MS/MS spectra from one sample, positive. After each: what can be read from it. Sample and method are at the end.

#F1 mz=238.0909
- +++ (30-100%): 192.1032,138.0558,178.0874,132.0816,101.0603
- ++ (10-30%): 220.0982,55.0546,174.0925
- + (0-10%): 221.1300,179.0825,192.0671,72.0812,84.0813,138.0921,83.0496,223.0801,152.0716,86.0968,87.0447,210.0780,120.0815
Formula candidates: C12H16NO2S+, score 0.24. Fragments with one fitting formula: 138.0558 C7H8NO2+, 132.0816 C9H10N+, 101.0603 C5H9O2+, 84.0813 C5H10N+, 72.0812 C4H10N+, 55.0546 C4H7+. CE 30.

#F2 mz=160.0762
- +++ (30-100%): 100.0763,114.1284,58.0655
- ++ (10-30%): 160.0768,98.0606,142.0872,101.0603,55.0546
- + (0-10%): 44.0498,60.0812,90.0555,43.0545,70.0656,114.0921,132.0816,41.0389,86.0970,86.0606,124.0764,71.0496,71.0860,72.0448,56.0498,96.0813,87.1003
Composition C10H10NO+; not identified further. CE 50.

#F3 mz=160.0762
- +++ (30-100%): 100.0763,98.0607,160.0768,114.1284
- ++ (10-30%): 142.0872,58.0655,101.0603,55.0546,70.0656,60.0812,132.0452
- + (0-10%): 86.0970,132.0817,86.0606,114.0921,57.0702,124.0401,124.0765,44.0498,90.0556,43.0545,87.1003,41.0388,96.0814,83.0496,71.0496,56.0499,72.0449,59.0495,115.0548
Ion C10H10NO+, likely [M+H]+ of C10H9NO; structure open. CE 50.

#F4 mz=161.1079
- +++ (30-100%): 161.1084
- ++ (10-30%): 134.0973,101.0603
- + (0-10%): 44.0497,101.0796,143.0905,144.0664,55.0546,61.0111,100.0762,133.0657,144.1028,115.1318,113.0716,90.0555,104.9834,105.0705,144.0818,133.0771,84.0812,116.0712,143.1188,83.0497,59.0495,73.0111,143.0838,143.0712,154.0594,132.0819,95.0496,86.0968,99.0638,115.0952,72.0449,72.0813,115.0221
Composition C10H13N2+; not identified further. CE 20.

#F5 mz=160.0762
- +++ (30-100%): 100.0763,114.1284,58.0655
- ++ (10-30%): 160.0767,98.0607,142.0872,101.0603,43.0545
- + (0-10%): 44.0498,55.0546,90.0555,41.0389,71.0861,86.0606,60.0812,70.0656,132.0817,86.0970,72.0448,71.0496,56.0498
Composition C10H10NO+; not identified further. CE 50.

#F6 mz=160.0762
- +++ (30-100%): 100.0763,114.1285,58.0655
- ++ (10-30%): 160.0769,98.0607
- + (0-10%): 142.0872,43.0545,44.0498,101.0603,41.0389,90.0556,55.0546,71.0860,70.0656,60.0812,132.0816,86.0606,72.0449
Composition C10H10NO+; not identified further. CE 50.

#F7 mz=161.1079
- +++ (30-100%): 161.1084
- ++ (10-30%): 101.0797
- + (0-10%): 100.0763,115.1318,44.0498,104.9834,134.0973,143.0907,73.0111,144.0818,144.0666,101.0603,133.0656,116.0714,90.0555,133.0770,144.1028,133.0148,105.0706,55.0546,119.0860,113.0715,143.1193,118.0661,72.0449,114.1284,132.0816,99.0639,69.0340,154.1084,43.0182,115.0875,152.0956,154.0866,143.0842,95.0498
Tentative composition C10H13N2+. CE 20.

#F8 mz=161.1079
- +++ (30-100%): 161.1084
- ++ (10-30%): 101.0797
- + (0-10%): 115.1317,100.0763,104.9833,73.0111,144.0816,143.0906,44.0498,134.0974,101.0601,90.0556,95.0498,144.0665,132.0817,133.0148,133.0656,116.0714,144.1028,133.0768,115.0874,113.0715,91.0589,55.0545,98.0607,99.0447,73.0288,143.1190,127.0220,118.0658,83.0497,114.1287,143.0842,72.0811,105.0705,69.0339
Tentative composition C10H13N2+. CE 20.

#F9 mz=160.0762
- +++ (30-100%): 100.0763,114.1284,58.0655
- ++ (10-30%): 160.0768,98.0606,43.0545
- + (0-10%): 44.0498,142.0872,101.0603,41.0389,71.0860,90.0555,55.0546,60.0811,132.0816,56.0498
Composition C10H10NO+; not identified further. CE 50.

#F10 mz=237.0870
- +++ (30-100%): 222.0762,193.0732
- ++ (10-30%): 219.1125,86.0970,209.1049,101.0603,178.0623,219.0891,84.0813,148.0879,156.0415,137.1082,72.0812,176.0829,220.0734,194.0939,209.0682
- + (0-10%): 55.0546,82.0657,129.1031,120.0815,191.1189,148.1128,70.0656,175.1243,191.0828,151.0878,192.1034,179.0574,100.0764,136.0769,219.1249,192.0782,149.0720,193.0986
Tentative composition C11H13N2O4+. This scan alone may not settle the call. CE 30.

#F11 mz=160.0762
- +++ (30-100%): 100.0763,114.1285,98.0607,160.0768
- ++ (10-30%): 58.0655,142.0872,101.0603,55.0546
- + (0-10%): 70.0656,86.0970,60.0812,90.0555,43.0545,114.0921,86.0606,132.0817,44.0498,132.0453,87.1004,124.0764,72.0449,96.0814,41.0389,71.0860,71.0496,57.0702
Tentative composition C10H10NO+. CE 50.

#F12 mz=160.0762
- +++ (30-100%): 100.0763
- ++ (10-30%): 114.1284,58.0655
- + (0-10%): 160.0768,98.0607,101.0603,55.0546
Composition C10H10NO+; not identified further. CE 50.

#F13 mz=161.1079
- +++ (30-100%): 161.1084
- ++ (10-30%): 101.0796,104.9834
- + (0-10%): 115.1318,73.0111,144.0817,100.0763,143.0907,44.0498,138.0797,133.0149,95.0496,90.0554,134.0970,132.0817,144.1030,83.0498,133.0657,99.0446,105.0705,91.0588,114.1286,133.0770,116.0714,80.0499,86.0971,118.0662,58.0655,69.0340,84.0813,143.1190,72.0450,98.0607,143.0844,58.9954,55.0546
Tentative composition C10H13N2+. CE 20.

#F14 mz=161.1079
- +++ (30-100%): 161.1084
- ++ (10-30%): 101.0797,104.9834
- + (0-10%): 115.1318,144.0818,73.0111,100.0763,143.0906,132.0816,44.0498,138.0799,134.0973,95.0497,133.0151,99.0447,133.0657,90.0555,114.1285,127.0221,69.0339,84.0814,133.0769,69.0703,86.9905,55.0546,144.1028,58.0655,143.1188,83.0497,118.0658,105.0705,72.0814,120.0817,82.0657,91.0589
Tentative composition C10H13N2+. CE 20.

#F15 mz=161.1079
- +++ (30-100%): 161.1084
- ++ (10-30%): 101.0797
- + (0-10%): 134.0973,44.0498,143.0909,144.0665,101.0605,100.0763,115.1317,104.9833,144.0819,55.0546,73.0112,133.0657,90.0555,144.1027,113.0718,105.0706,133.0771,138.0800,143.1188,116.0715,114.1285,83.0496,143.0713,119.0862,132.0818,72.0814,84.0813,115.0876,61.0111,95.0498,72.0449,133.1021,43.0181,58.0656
Composition C10H13N2+; not identified further. CE 20.

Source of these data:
Mass spectrometer: Thermo Orbitrap Exploris 480
Extract: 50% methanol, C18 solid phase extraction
Material: feces
Clinical group: healthy control
Sample: chromatography: Reversed phase; CORTECS UPLC T3 (50 x 2.1mm, 1.6um); condition: Control; sample source: Fecal sample
Project: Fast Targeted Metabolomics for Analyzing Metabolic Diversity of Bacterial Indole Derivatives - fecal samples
